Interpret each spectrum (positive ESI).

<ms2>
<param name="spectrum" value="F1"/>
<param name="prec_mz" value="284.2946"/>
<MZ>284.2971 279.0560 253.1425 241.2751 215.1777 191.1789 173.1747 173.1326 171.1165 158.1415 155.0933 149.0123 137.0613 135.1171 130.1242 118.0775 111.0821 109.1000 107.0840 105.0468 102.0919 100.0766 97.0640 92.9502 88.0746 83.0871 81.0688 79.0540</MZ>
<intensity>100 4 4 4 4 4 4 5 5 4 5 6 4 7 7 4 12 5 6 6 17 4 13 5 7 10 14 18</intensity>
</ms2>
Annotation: Ion formula probably C18H38NO+. It comes off at 252 s.

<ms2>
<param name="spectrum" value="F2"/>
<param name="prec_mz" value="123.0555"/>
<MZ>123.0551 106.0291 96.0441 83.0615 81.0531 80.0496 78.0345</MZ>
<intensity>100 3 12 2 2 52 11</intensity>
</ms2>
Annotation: Likely Nicotinamide, NC(=O)c1cccnc1 (C6H6N2O, [M+H]+). Likely class: Pyridines and derivatives. (p = 0.89). It comes off at 308 s.
Annotated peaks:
123.0551: precursor
106.0291: C6H4NO+ (NH3 lost)
96.0441: C5H6NO+ (HCN lost)
80.0496: C5H6N+ (HNCO lost)
78.0345: C5H4N+ (CH3NO lost)
Ranked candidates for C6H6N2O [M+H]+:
Nicotinamide, NC(=O)c1cccnc1, p=0.89
none of these, p=0.11

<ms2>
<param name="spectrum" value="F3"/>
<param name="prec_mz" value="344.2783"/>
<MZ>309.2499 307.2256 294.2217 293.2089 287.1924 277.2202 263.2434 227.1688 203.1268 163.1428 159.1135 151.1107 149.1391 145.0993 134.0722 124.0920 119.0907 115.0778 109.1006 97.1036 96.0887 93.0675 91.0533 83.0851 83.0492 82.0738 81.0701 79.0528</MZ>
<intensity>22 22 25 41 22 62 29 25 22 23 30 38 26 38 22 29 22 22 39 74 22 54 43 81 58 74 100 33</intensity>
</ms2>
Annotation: The ion is C19H38NO4+. Some main peaks are unassigned, so the spectrum may be mixed. It comes off at 267 s.

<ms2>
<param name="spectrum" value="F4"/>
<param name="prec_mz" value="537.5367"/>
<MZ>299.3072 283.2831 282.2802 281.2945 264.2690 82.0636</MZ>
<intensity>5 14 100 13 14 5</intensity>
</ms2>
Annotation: Ion formula probably C34H69N2O2+. (p = 0.63). It comes off at 314 s.
Annotated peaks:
299.3072: C18H39N2O+
282.2802: C18H36NO+
281.2945: C18H37N2+
264.2690: C18H34N+
82.0636: C5H8N+
Ranked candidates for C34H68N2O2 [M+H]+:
N-[2-(hexadecanoylamino)ethyl]hexadecanamide, CCCCCCCCCCCCCCCC(=O)NCCNC(=O)CCCCCCCCCCCCCCC, p=0.33
N-(2-aminoethyl)-N-hexadecanoylhexadecanamide, CCCCCCCCCCCCCCCC(=O)N(CCN)C(=O)CCCCCCCCCCCCCCC, p=0.04
none of these, p=0.63

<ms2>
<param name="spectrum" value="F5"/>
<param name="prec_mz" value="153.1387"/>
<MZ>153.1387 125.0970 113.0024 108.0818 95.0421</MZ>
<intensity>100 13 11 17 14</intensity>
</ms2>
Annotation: Ion formula probably C9H17N2+. It comes off at 284 s.

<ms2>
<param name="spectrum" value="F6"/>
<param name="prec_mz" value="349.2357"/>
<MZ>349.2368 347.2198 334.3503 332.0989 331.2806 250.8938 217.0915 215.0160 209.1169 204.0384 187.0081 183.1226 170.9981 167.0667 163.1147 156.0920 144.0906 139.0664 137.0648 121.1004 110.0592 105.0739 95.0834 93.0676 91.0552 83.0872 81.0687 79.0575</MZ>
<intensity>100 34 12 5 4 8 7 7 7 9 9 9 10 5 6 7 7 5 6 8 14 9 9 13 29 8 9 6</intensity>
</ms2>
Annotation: Ion formula probably C19H34NaO4+. Another ion of the same compound would help confirm this. It comes off at 265 s.

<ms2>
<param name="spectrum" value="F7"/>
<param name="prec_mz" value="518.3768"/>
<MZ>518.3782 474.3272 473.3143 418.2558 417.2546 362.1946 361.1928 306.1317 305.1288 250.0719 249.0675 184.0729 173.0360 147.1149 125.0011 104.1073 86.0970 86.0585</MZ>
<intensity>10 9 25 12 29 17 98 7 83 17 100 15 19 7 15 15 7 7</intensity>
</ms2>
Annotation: Low-mass fragments fit 104.1073 C5H14NO+, 86.0970 C5H12N+, 86.0585 C4H8NO+. Often a marker: 104.1073 (choline); isomers are possible. It comes off at 280 s.

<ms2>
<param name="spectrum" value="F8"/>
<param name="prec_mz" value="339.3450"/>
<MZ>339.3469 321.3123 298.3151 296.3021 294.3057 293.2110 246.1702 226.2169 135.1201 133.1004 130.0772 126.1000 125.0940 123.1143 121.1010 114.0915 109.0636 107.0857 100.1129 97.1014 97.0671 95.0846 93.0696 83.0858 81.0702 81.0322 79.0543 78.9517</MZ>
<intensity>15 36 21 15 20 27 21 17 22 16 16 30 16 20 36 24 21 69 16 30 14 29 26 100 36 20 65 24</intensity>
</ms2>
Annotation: Ion formula probably C22H44NO+. The selected precursor is its M+1 isotope peak. (p = 0.54). It comes off at 270 s.

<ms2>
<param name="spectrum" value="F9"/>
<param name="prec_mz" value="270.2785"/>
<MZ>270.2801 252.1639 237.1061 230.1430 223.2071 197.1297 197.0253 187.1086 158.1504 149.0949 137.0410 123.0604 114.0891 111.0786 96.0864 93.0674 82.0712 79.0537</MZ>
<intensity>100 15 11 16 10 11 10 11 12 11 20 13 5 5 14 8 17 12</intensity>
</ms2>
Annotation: Ion formula probably C17H36NO+. A better scan would help confirm this. Some main peaks are unassigned, so the spectrum may be mixed. It comes off at 250 s.

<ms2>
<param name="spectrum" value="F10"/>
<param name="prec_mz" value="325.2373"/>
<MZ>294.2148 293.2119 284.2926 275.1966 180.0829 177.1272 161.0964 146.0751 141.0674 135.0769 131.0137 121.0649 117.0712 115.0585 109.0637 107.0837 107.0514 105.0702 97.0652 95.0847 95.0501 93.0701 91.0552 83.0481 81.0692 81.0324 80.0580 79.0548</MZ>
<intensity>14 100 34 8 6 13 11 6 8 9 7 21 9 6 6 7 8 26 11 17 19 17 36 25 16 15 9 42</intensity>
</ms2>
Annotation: C19H33O4+; most likely C19H32O4 as [M+H]+. No structure assigned. (p = 0.84). It comes off at 251 s.
Annotated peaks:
293.2119: C18H29O3+ (CH4O lost)
177.1272: C12H17O+
161.0964: C11H13O+
121.0649: C8H9O+
117.0712: C9H9+
109.0637: C7H9O+
105.0702: C8H9+
97.0652: C6H9O+
95.0847: C7H11+
95.0501: C6H7O+
93.0701: C7H9+
91.0552: C7H7+
83.0481: C5H7O+
81.0692: C6H9+
81.0324: C5H5O+
79.0548: C6H7+

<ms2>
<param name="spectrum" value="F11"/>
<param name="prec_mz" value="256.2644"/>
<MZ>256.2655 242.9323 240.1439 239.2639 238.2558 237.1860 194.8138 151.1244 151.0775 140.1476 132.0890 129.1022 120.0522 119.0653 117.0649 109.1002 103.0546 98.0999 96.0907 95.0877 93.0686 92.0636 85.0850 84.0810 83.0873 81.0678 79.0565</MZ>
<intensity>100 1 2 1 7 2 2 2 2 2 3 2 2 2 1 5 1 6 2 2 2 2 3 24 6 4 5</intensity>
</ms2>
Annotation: The ion is C16H34NO+. A better scan would help confirm this. It comes off at 257 s.

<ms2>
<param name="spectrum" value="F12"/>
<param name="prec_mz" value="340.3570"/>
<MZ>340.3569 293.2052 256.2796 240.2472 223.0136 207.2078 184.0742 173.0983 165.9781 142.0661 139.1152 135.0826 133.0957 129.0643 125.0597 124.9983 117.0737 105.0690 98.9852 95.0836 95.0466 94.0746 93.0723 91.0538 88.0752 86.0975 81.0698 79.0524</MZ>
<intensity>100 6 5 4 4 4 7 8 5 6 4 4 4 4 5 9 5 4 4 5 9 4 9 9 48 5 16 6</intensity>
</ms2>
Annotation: Ion formula probably C22H46NO+. A better scan would help confirm this. It comes off at 277 s.

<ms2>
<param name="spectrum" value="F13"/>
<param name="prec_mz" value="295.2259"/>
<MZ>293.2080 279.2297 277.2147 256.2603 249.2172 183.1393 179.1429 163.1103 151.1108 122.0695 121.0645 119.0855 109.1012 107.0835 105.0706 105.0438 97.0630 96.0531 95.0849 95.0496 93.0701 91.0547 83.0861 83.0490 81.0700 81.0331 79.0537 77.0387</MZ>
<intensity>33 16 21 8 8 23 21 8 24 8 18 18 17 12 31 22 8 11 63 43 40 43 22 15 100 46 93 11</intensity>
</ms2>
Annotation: The ion is C18H31O3+. A better scan would help confirm this. (p = 0.92). It comes off at 261 s.
Annotated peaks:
277.2147: C18H29O2+ (H2O lost)
183.1393: C11H19O2+
179.1429: C12H19O+
163.1103: C11H15O+
151.1108: C10H15O+
121.0645: C8H9O+
119.0855: C9H11+
109.1012: C8H13+
105.0706: C8H9+
95.0849: C7H11+
95.0496: C6H7O+
93.0701: C7H9+
91.0547: C7H7+
83.0861: C6H11+
83.0490: C5H7O+
81.0700: C6H9+
81.0331: C5H5O+
79.0537: C6H7+
77.0387: C6H5+

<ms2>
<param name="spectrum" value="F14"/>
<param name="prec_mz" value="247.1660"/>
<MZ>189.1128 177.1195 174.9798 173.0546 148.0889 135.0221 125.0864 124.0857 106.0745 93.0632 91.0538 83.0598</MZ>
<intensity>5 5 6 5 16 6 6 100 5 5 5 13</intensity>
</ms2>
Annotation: Ion formula probably C12H19N6+. (p = 0.74). It comes off at 285 s.
Annotated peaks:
189.1128: C10H13N4+ (C2H6N2 lost)
124.0857: C6H10N3+
91.0538: C7H7+
83.0598: C4H7N2+

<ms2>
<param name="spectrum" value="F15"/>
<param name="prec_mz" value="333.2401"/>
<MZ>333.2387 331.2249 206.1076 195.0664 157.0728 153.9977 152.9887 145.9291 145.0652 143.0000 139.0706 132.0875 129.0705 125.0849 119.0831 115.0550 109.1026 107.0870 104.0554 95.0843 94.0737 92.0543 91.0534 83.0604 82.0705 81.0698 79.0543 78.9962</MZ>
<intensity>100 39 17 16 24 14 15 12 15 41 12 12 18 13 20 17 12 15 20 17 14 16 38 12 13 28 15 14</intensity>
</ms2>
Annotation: The ion is C19H34NaO3+. Another ion of the same compound would help confirm this. It comes off at 243 s.

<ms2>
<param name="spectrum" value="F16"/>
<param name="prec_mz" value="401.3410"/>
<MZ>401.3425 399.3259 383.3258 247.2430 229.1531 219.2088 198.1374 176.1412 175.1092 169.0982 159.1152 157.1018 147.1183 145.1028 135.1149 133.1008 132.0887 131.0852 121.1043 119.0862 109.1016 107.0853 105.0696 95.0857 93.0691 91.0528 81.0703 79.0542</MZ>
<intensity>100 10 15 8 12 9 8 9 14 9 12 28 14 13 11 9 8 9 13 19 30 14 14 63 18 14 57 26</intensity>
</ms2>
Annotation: C27H45O2+; most likely C27H44O2 as [M+H]+. No structure assigned. Likely class: Steroids and steroid derivatives. (p = 0.85). It comes off at 259 s.
Annotated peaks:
401.3425: precursor
247.2430: C18H31+
219.2088: C16H27+
159.1152: C12H15+
157.1018: C12H13+
147.1183: C11H15+
133.1008: C10H13+
131.0852: C10H11+
119.0862: C9H11+
109.1016: C8H13+
107.0853: C8H11+
105.0696: C8H9+
95.0857: C7H11+
93.0691: C7H9+
91.0528: C7H7+
81.0703: C6H9+
79.0542: C6H7+
Ranked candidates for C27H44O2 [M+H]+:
alfacalcidol, C=C1C(=CC=C2CCCC3(C)C2CCC3C(C)CCCC(C)C)CC(O)CC1O, p=0.40
7-Oxocholesterol, CC(C)CCCC(C)C1CCC2C3C(=O)C=C4CC(O)CCC4(C)C3CCC12C, p=0.13
CCCCCCCCC1CCC2C3C(=O)C=C4CC(O)CCC4(C)C3CCC12C, p=0.05
CC(C)CCCC(C)C1CCC2C3CCC4CC(=O)C=C(O)C4(C)C3CCC12C, p=0.05
none of these, p=0.37

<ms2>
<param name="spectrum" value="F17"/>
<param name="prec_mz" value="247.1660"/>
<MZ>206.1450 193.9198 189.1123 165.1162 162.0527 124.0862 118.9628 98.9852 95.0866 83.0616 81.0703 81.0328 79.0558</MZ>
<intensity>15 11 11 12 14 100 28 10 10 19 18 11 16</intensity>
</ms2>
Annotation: The ion is C12H19N6+. A better scan would help confirm this. (p = 0.97). It comes off at 255 s.
Annotated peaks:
189.1123: C10H13N4+ (C2H6N2 lost)
124.0862: C6H10N3+
95.0866: C7H11+
83.0616: C4H7N2+
81.0703: C6H9+

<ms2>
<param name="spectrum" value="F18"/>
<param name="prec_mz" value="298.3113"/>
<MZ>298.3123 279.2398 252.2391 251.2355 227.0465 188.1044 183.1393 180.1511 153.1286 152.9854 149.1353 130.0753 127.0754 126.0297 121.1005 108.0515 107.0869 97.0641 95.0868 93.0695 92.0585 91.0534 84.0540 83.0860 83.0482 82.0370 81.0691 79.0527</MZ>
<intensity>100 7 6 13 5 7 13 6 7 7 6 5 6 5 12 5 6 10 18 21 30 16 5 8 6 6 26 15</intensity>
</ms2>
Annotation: The ion is C19H40NO+. A better scan would help confirm this. It comes off at 266 s.

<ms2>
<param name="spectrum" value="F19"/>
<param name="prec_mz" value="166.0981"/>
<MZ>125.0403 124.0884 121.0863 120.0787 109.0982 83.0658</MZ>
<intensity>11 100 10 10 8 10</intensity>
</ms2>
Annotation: Ion formula probably C8H12N3O+. A better scan would help confirm this. It comes off at 264 s.

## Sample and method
Sample origin: Mus musculus
Instrument: maXis
Health: uninfected control
Material: heart tissue
Dataset: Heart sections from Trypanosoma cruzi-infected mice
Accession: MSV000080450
